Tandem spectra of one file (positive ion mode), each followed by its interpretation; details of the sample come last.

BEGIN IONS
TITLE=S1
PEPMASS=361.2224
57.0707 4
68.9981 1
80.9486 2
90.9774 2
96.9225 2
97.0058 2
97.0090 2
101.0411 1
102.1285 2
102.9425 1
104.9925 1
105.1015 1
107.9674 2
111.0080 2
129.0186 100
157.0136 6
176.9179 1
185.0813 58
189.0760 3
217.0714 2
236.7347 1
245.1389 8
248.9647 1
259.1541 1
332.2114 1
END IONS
Likely Tributyl citrate, CCCCOC(=O)CC(O)(CC(=O)OCCCC)C(=O)OCCCC (C18H32O7, [M+H]+). Class: Carboxylic acids and derivatives. Observed at 1936 s. Energy setting: 27.5.
Possible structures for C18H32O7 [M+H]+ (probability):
82% Tributyl citrate, CCCCOC(=O)CC(O)(CC(=O)OCCCC)C(=O)OCCCC
5% tris(2-methylpropyl) 2-hydroxypropane-1,2,3-tricarboxylate, CC(C)COC(=O)CC(O)(CC(=O)OCC(C)C)C(=O)OCC(C)C
13% other
Peak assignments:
m/z 129.0186 C5H5O4+
m/z 157.0136 C6H5O5+
m/z 185.0813 C9H13O4+
m/z 245.1389 C12H21O5+ (*C(O)(CC(=O)OCCCC)C(=O)OCCCC)

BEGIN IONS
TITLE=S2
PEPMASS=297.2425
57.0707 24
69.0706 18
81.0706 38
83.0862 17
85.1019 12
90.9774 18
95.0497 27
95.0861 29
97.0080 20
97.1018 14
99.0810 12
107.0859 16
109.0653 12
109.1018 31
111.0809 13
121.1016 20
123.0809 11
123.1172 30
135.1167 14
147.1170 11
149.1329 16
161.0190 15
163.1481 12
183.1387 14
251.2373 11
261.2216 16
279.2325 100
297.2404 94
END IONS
Neutral losses: H2O to 279.2325, 2 H2O to 261.2216, CH2O2 to 251.2373. Low-mass fragments fit 163.1481 C12H19+, 149.1329 C11H17+, 123.1172 C9H15+, 123.0809 C8H11O+, 121.1016 C9H13+, 111.0809 C7H11O+, 109.1018 C8H13+, 109.0653 C7H9O+, 107.0859 C8H11+, 99.0810 C6H11O+, 97.1018 C7H13+, 95.0861 C7H11+, 95.0497 C6H7O+, 83.0862 C6H11+. Formula: undetermined. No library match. Observed at 1270 s. Energy setting: 27.5.

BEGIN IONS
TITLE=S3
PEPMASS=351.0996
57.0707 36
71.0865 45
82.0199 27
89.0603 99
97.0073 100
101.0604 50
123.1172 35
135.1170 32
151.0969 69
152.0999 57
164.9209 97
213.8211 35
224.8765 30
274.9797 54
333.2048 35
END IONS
Composition C19H20KO4+; not identified further. Another ion of the same compound would help confirm this. The spectrum may be mixed. Observed at 1376 s. Energy setting: 27.5.

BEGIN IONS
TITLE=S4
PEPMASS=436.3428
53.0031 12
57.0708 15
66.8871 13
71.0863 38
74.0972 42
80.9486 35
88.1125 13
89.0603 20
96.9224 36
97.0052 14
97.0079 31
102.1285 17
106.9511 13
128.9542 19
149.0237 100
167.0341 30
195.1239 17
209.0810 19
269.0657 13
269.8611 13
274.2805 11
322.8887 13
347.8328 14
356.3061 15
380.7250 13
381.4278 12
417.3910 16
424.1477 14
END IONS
Composition C26H46NO4+; not identified further. Observed at 1632 s. Energy setting: 27.5.

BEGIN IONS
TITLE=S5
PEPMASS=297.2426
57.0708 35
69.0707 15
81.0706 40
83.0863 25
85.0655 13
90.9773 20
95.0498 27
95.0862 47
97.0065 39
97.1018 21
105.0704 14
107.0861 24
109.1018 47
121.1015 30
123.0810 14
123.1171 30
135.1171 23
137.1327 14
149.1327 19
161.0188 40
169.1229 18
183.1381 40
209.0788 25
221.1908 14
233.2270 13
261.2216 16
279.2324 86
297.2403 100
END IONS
Neutral losses: H2O to 279.2324. Ranked ion formulas (unconfirmed): C18H33O3+ (score 0.95, explains 65%). Under C18H33O3+: fragment formulas: 279.2324 C18H31O2+, 261.2216 C18H29O+, 233.2270 C17H29+, 221.1908 C15H25O+, 183.1381 C11H19O2+, 169.1229 C10H17O2+, 149.1327 C11H17+, 137.1327 C10H17+, 135.1171 C10H15+, 123.1171 C9H15+, 123.0810 C8H11O+, 121.1015 C9H13+, 109.1018 C8H13+, 107.0861 C8H11+, 105.0704 C8H9+, 97.1018 C7H13+, 95.0862 C7H11+, 95.0498 C6H7O+, 85.0655 C5H9O+, 83.0863 C6H11+, 81.0706 C6H9+, 69.0707 C5H9+, 57.0708 C4H9+. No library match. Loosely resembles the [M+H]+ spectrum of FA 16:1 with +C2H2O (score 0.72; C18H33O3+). The spectrum may be mixed. Observed at 1891 s. Energy setting: 27.5.

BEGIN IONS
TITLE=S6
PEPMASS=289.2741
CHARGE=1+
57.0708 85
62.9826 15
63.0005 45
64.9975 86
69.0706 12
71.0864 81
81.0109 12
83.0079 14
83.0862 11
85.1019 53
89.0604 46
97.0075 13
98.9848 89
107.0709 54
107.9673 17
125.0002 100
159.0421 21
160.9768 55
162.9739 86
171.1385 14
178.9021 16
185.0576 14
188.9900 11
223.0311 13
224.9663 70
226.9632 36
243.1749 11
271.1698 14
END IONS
Ion C17H37O3+, likely [M+H]+ of C17H36O3; structure open. Much of the strong signal is not assigned to this ion. The spectrum may be mixed. Observed at 1719 s. Energy setting: 27.5.

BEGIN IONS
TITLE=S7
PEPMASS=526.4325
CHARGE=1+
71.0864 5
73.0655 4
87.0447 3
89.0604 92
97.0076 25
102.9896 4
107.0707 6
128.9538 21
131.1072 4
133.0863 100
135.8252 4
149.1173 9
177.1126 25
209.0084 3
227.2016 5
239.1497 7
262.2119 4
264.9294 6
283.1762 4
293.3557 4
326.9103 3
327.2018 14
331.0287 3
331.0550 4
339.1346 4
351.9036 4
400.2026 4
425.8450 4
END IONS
Ion C27H60NO8+, likely [M+NH4]+ of C27H56O8; structure open. Class: Organooxygen compounds. Observed at 934 s. Energy setting: 27.5.
Possible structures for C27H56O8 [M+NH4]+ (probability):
27% CCCCCCCCCCCCCOCCOCCOCCOCCOCCOCCOCCO
7% CC(C)CCCCCCCCCCOCCOCCOCCOCCOCCOCCOCCO
4% CCCCCCCCCCCC(C)OCCOCCOCCOCCOCCOCCOCCO (in silico)
62% other
Peak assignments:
m/z 71.0864 C5H11+
m/z 73.0655 C4H9O+
m/z 107.0707 C4H11O3+
m/z 149.1173 C7H17O3+
m/z 227.2016 C14H27O2+
m/z 239.1497 C10H23O6+
m/z 283.1762 C12H27O7+
m/z 327.2018 C14H31O8+

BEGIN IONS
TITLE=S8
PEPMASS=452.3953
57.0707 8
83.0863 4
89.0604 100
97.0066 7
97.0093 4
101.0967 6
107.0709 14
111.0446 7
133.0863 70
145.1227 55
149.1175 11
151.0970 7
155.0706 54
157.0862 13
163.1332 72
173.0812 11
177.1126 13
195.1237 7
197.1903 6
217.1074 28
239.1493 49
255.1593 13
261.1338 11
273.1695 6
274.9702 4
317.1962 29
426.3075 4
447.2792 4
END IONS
Ion C24H54NO6+, likely [M+NH4]+ of C24H50O6; structure open. The spectrum may be mixed. Observed at 1368 s. Energy setting: 27.5.
Possible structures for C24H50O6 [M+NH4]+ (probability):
15% CCCCCCCCCCCCCCOCCOCCOCCOCCOCCO
9% CCCCCCCCCCOCCOCCOCCOCCOCCOCCCC
76% other
Peak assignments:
m/z 57.0707 C4H9+
m/z 83.0863 C6H11+
m/z 101.0967 C6H13O+
m/z 107.0709 C4H11O3+
m/z 111.0446 C6H7O2+
m/z 145.1227 C8H17O2+
m/z 149.1175 C7H17O3+
m/z 151.0970 C6H15O4+
m/z 155.0706 C8H11O3+
m/z 157.0862 C8H13O3+
m/z 163.1332 C8H19O3+
m/z 173.0812 C8H13O4+
m/z 195.1237 C8H19O5+
m/z 197.1903 C13H25O+
m/z 239.1493 C10H23O6+

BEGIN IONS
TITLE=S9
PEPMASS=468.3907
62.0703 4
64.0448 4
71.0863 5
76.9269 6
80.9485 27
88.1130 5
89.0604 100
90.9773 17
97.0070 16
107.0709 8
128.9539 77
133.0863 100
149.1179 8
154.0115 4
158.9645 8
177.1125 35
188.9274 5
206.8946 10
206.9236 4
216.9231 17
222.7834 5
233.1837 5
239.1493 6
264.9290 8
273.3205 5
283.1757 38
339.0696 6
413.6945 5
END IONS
Ion C24H54NO7+, likely [M+NH4]+ of C24H50O7; structure open. Class: Organooxygen compounds. Observed at 1155 s. Energy setting: 27.5.
Possible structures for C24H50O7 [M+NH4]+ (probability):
28% Hexaethylene glycol monododecyl ether, CCCCCCCCCCCCOCCOCCOCCOCCOCCOCCO
72% other
Peak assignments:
m/z 71.0863 C5H11+
m/z 107.0709 C4H11O3+
m/z 149.1179 C7H17O3+
m/z 239.1493 C10H23O6+
m/z 283.1757 C12H27O7+

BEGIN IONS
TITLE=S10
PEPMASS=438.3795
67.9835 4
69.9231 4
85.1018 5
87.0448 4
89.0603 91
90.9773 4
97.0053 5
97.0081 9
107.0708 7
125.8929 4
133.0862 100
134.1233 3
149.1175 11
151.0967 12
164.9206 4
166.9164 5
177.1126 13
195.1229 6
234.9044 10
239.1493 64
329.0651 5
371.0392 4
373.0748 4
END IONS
Ion C23H52NO6+, likely [M+NH4]+ of C23H48O6; structure open. Class: Organooxygen compounds. Observed at 1957 s. Energy setting: 27.5.
Possible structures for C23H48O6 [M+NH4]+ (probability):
13% 2-[2-[2-[2-(2-tridecoxyethoxy)ethoxy]ethoxy]ethoxy]ethanol, CCCCCCCCCCCCCOCCOCCOCCOCCOCCO
8% CCCCCCCCCCCC(C)OCCOCCOCCOCCOCCO (in silico)
3% CCCCCCCC(CCCCC)OCCOCCOCCOCCOCCO
76% other
Peak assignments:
m/z 85.1018 C6H13+
m/z 107.0708 C4H11O3+
m/z 149.1175 C7H17O3+
m/z 151.0967 C6H15O4+
m/z 195.1229 C8H19O5+
m/z 239.1493 C10H23O6+

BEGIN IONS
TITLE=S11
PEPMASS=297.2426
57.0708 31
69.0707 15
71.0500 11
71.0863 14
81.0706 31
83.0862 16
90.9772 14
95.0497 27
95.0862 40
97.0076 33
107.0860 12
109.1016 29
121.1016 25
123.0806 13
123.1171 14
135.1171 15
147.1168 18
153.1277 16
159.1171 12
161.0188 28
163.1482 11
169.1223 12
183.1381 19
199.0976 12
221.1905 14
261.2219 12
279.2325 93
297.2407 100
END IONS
Neutral losses: H2O to 279.2325, 2 H2O to 261.2219. Low-mass fragments fit 169.1223 C10H17O2+, 163.1482 C12H19+, 153.1277 C10H17O+, 135.1171 C10H15+, 123.1171 C9H15+, 123.0806 C8H11O+, 121.1016 C9H13+, 109.1016 C8H13+, 107.0860 C8H11+, 95.0862 C7H11+, 95.0497 C6H7O+. Formula: undetermined. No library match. Observed at 1232 s. Energy setting: 27.5.

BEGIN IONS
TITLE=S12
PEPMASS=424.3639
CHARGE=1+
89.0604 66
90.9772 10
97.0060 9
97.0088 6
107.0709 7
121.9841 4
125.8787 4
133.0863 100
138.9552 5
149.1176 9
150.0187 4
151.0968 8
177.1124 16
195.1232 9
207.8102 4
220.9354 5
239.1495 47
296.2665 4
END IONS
[M+NH4]+ of C22H46O6; probably Laureth-5, CCCCCCCCCCCCOCCOCCOCCOCCOCCO or a near isomer. Class: Organooxygen compounds. Observed at 993 s. Energy setting: 27.5.
Possible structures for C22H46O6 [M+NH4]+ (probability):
48% Laureth-5, CCCCCCCCCCCCOCCOCCOCCOCCOCCO
17% CCCCCCCCCCC(C)OCCOCCOCCOCCOCCO
9% CCCCCCCCCC(CC)OCCOCCOCCOCCOCCO
4% CCCCCCCC(CCCC)OCCOCCOCCOCCOCCO
22% other
Peak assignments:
m/z 107.0709 C4H11O3+
m/z 149.1176 C7H17O3+
m/z 151.0968 C6H15O4+
m/z 195.1232 C8H19O5+
m/z 239.1495 C10H23O6+

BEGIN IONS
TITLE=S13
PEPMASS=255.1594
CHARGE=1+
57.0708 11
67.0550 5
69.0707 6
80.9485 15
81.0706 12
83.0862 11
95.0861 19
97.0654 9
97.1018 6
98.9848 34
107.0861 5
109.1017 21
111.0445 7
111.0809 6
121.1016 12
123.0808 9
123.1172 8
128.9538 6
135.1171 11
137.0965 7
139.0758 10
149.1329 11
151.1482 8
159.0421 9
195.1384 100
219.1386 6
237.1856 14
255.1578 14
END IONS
Ion C14H23O4+, likely [M+H]+ of C14H22O4; structure open. The spectrum may be mixed. Observed at 1619 s. Energy setting: 27.5.
Peak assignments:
m/z 57.0708 C4H9+
m/z 67.0550 C5H7+
m/z 69.0707 C5H9+
m/z 81.0706 C6H9+
m/z 83.0862 C6H11+
m/z 95.0861 C7H11+
m/z 97.0654 C6H9O+
m/z 97.1018 C7H13+
m/z 107.0861 C8H11+
m/z 109.1017 C8H13+
m/z 111.0445 C6H7O2+
m/z 111.0809 C7H11O+
m/z 121.1016 C9H13+
m/z 123.0808 C8H11O+
m/z 123.1172 C9H15+
m/z 135.1171 C10H15+
m/z 137.0965 C9H13O+
m/z 139.0758 C8H11O2+
m/z 149.1329 C11H17+
m/z 151.1482 C11H19+
m/z 195.1384 C12H19O2+ loss of C2H4O2
m/z 219.1386 C14H19O2+ loss of 2 H2O
m/z 255.1578 precursor

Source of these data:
Organism or sample type: Homo sapiens
Instrument: Thermo Q Exactive Orbitrap
Run details: extract: ACN phase; time: day 0; method: ACN phase; reversed phase C18; positive mode; strain: TERT-hWA; treatment: adipogenic differentiation cocktail; material: Adipocyte spheroids
Data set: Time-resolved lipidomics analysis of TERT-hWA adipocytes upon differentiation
